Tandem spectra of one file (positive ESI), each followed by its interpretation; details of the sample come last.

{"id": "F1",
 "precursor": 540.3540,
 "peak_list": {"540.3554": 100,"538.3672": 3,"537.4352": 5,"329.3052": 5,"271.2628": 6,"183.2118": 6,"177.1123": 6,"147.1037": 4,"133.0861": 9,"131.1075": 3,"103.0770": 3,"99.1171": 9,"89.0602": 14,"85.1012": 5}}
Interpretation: By mass alone: 133.0861 C6H13O3+, 99.1171 C7H15+, 89.0602 C4H9O2+, 85.1012 C6H13+. Formula candidates: C29H50NO8+ (58% of fragment height). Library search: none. Observed at 436 s.

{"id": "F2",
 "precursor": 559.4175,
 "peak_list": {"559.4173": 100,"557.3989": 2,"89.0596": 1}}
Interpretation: Ion formula probably C29H60NaO8+. This scan alone may not settle the call. Observed at 438 s.

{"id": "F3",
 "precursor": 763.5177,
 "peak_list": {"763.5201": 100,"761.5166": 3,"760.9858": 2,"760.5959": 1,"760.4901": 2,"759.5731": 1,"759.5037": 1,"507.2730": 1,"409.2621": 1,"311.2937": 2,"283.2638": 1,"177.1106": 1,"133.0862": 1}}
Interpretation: Ion formula probably C38H76NaO13+. This ion alone may not settle the call. Observed at 439 s.

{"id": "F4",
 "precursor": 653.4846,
 "peak_list": {"653.4814": [7, "precursor"],"651.4208": 5,"650.9254": 2,"650.4731": 3,"650.4279": 8,"284.2678": 18,"283.2629": [100, "C18H35O2+"],"221.1364": 3,"184.0713": 4,"177.1119": [5, "C8H17O4+"],"133.0865": [5, "C6H13O3+"],"89.0598": [5, "C4H9O2+"]}}
Interpretation: Ion formula probably C34H69O11+. This scan alone may not settle the call. Observed at 441 s.
Possible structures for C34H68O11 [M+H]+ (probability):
CCCCCCCCCCCCCCCC(=O)OCCOCCOCCOCCOCCOCCOCCOCCOCCO (0.10)
none of these (0.90)

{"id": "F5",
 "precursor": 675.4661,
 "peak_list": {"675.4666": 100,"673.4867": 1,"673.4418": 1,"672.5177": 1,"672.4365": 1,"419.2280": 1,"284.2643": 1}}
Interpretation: Ion formula probably C34H68NaO11+. This scan alone may not settle the call. Observed at 441 s.

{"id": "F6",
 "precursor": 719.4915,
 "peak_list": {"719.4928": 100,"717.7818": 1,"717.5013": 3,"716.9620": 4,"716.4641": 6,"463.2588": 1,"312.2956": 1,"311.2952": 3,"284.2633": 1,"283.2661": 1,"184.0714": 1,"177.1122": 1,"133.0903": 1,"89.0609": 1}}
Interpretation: Ion formula probably C36H72NaO12+. This scan alone may not settle the call. Observed at 441 s.

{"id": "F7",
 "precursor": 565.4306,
 "peak_list": {"565.4312": [6, "precursor"],"563.3716": 4,"562.8729": 9,"562.3676": 11,"327.1963": 2,"285.2718": 3,"284.2660": 28,"283.2631": [100, "C18H35O2+"],"177.1095": 3,"133.0853": [6, "C6H13O3+"],"89.0593": 3}}
Interpretation: Tentatively CCCCCCCCCCCCCCCC(=O)OCCOCCOCCOCCOCCOCCOCCO or a related isomer (C30H60O9, [M+H]+). Observed at 443 s.
Possible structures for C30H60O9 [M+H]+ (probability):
CCCCCCCCCCCCCCCC(=O)OCCOCCOCCOCCOCCOCCOCCO (0.55)
CCCCCCCCC(CCCCCC)C(=O)OCCOCCOCCOCCOCCOCCOCCO (in silico) (0.03)
none of these (0.42)

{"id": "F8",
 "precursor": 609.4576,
 "peak_list": {"609.4576": [8, "precursor"],"607.4095": 4,"606.8979": 5,"606.4490": 4,"606.4056": 6,"285.2657": 2,"284.2650": 18,"283.2634": [100, "C18H35O2+"],"133.0851": [6, "C6H13O3+"],"89.0600": [5, "C4H9O2+"]}}
Interpretation: Ion formula probably C32H65O10+. This scan alone may not settle the call. Observed at 443 s.
Possible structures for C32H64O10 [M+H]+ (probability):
CCCCCCCCCCCCCCCC(=O)OCCOCCOCCOCCOCCOCCOCCOCCO (0.15)
none of these (0.85)

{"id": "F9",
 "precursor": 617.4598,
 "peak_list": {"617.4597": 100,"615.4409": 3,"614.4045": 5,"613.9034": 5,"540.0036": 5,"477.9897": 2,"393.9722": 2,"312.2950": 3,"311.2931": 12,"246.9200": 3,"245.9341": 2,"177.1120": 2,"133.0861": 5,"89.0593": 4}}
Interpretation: By mass alone: 133.0861 C6H13O3+, 89.0593 C4H9O2+. No confident formula. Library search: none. Observed at 447 s.

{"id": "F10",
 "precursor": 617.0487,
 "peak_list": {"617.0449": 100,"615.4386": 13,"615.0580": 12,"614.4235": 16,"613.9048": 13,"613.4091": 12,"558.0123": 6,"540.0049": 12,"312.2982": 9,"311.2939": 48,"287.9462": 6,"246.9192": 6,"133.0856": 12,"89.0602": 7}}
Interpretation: Likely inorganic or metal-containing ion. This scan alone may not settle the call. Observed at 448 s.

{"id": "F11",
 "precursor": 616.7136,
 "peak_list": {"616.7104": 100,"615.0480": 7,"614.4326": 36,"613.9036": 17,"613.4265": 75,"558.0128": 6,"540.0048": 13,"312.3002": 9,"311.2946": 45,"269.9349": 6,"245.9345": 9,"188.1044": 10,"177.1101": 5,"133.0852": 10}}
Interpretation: Likely inorganic or metal-containing ion. This scan alone may not settle the call. Observed at 449 s.

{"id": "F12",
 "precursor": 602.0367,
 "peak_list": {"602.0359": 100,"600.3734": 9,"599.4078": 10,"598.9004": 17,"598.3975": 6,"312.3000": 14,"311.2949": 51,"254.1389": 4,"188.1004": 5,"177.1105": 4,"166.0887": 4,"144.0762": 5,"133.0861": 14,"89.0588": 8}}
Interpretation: By mass alone: 144.0762 C5H10N3O2+, 133.0861 C6H13O3+, 89.0588 C4H9O2+. No confident formula. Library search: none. Observed at 450 s.

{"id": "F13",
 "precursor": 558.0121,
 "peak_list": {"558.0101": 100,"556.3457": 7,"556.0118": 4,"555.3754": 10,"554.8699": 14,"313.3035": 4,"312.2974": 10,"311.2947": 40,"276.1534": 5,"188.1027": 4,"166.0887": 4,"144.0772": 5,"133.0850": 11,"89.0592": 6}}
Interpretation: By mass alone: 89.0592 C4H9O2+. No confident formula. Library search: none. Observed at 452 s.

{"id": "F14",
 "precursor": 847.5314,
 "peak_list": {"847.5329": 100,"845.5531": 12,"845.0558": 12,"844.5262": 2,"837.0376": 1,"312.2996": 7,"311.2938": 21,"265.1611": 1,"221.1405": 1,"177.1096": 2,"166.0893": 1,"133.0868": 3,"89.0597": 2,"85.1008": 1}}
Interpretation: By mass alone: 89.0597 C4H9O2+, 85.1008 C6H13+. No confident formula. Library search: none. Observed at 453 s.

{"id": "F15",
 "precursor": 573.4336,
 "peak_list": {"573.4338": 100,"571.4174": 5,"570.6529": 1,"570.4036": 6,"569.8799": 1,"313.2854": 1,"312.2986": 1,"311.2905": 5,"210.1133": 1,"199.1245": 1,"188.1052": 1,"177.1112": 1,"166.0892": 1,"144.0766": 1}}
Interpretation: Ion formula probably C32H61O8+. This scan alone may not settle the call. Observed at 453 s.

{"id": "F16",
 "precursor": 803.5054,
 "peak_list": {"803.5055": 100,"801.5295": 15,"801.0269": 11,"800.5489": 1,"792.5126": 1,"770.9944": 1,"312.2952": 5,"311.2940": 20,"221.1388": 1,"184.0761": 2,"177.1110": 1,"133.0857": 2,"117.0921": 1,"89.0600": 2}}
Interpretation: By mass alone: 133.0857 C6H13O3+, 89.0600 C4H9O2+. No confident formula. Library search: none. Observed at 454 s.

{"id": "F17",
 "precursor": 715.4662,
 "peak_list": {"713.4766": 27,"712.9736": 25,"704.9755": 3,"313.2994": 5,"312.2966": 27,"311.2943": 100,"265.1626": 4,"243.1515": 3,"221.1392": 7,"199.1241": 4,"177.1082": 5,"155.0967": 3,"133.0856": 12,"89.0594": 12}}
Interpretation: By mass alone: 133.0856 C6H13O3+, 89.0594 C4H9O2+. No confident formula. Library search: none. Observed at 455 s.

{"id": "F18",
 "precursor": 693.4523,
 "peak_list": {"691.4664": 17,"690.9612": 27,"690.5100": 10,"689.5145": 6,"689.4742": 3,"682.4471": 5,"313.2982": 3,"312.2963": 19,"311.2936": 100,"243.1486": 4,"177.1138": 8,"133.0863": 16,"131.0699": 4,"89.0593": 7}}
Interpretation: By mass alone: 133.0863 C6H13O3+, 89.0593 C4H9O2+. No confident formula. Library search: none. Observed at 456 s.

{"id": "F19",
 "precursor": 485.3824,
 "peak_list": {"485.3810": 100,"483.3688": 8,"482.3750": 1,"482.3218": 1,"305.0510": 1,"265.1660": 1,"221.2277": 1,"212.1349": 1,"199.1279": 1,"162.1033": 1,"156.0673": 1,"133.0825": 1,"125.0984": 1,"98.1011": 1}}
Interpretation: Ion formula probably C26H54NaO6+. This scan alone may not settle the call. Observed at 459 s.

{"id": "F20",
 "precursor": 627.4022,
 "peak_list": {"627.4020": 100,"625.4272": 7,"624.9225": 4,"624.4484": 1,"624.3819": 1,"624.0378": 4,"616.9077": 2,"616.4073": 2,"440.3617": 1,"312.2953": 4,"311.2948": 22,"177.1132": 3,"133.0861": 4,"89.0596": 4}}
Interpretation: By mass alone: 133.0861 C6H13O3+, 89.0596 C4H9O2+. No confident formula. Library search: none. Observed at 461 s.

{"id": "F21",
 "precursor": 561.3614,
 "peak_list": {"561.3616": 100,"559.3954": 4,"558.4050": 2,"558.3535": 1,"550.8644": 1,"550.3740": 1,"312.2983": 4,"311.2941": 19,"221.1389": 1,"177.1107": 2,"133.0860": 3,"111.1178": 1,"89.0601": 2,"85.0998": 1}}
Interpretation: By mass alone: 133.0860 C6H13O3+, 89.0601 C4H9O2+. No confident formula. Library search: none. Observed at 464 s.

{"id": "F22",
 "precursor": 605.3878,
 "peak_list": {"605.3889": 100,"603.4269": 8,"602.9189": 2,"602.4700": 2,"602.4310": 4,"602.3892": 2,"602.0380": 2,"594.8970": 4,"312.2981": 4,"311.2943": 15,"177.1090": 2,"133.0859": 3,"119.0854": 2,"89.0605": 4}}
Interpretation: By mass alone: 133.0859 C6H13O3+, 119.0854 C9H11+. No confident formula. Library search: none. Observed at 464 s.

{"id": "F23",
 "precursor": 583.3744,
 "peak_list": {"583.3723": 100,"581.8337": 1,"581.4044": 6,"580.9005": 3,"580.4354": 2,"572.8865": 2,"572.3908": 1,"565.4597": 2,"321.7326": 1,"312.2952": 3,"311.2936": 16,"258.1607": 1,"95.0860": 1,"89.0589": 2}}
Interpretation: By mass alone: 95.0860 C7H11+, 89.0589 C4H9O2+. No confident formula. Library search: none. Observed at 465 s.

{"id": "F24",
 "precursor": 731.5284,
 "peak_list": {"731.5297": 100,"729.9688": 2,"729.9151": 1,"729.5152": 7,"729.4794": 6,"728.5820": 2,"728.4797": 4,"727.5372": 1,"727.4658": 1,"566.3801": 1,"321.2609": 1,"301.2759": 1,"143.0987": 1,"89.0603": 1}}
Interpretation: By mass alone: 89.0603 C4H9O2+. No confident formula. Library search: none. Observed at 466 s.

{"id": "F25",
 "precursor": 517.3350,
 "peak_list": {"517.3345": [100, "precursor"],"515.3719": 5,"514.3882": 2,"514.3453": 2,"345.1535": [1, "C16H25O8+"],"313.2964": 1,"312.2935": 4,"311.2928": [12, "C20H39O2+"],"310.2599": 1,"199.1253": 3,"177.1086": 1,"169.1097": 1,"133.0849": [5, "C6H13O3+"],"89.0603": [7, "C4H9O2+"]}}
Interpretation: Ion formula probably C27H49O9+. This scan alone may not settle the call. Observed at 467 s.

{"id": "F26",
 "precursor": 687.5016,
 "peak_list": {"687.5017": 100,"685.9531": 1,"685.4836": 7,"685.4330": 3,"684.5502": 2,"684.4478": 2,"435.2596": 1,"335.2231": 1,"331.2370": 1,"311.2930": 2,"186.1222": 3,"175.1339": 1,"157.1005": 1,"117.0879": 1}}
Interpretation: By mass alone: 157.1005 C12H13+. No confident formula. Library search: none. Observed at 467 s.

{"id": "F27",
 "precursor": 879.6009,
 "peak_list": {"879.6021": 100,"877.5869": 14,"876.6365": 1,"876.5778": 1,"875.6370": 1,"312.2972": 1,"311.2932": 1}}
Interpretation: Ion formula probably C44H88NaO15+. This ion alone may not settle the call. Observed at 468 s.

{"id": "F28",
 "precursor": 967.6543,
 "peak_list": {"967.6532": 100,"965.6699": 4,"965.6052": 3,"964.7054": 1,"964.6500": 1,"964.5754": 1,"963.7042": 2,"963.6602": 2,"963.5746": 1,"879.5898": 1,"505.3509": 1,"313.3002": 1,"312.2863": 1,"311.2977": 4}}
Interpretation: Ion formula probably C48H96NaO17+. This ion alone may not settle the call. Observed at 469 s.

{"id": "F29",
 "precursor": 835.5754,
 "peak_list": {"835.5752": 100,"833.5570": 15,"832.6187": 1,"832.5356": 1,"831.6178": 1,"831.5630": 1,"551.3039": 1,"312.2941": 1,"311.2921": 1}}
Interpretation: Ion formula probably C42H84NaO14+. This ion alone may not settle the call. Observed at 470 s.
